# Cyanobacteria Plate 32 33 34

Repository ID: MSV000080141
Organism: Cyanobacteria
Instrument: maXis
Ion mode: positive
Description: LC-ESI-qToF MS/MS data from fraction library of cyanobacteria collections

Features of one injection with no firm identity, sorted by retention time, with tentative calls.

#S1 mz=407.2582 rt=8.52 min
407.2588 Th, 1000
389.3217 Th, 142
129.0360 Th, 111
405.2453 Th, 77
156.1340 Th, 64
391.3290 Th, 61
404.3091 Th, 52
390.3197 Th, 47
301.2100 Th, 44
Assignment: Ion formula probably C27H35O3+.

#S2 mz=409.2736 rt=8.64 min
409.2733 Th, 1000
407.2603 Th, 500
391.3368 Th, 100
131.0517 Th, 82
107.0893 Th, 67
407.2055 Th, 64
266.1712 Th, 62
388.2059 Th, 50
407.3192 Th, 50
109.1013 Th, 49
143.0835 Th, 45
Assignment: Ion formula probably C27H37O3+. A better scan would help confirm this.

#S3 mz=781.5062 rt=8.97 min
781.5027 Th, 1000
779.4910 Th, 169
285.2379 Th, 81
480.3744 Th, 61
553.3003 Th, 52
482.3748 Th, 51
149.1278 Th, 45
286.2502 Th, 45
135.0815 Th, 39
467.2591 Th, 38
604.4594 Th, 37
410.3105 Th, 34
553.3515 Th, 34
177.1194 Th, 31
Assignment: Small ions: 149.1278 C6H17N2O2+, 135.0815 C9H11O+.
